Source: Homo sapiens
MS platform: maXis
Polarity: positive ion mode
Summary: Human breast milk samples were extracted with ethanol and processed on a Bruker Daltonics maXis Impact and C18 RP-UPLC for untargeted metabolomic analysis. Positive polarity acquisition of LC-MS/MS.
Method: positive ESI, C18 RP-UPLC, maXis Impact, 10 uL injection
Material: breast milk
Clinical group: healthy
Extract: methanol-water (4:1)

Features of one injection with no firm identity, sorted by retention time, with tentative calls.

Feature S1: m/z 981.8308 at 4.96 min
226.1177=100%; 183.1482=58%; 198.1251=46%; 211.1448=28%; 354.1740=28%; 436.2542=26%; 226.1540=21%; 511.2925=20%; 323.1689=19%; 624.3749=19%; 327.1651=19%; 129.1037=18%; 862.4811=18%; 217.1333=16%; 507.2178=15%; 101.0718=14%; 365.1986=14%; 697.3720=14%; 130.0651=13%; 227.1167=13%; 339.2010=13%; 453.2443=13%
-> Low-mass fragments fit 130.0651 C9H8N+, 101.0718 C4H9N2O+.

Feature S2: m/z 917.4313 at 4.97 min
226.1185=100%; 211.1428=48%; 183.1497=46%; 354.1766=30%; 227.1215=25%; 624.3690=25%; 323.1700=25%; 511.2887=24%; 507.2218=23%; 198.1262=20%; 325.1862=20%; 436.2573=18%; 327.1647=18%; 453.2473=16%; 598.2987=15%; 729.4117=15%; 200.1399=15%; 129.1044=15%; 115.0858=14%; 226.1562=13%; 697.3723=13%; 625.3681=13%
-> No confident match or formula.

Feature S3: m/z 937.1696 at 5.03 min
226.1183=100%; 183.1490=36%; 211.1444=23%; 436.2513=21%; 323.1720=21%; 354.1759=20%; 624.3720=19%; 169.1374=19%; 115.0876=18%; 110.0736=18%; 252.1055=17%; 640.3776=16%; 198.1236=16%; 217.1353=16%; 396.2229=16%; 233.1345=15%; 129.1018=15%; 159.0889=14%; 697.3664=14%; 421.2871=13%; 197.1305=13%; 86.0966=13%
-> Low-mass fragments fit 115.0876 C5H11N2O+, 86.0966 C5H12N+.

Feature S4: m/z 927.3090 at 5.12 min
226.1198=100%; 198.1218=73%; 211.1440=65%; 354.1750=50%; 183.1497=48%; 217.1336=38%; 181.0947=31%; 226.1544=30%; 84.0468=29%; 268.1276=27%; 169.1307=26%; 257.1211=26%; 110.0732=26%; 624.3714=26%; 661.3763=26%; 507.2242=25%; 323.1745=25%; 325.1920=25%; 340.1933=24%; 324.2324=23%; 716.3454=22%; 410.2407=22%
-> Unassigned.

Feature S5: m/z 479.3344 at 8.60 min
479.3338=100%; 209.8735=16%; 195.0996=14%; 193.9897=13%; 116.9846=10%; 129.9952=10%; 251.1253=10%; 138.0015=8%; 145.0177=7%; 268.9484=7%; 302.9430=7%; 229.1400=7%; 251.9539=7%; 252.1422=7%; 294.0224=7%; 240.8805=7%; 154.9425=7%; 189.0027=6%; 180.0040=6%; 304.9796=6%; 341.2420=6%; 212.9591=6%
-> Tentative composition C26H48NaO6+.

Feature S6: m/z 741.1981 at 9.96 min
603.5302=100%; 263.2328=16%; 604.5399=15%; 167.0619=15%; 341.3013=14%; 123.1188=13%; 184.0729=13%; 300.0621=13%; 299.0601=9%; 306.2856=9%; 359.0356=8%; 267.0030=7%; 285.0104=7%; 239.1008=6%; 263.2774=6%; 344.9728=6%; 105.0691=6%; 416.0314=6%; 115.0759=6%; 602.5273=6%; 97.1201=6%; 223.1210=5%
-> Low-mass fragments fit 115.0759 C6H11O2+, 105.0691 C8H9+.
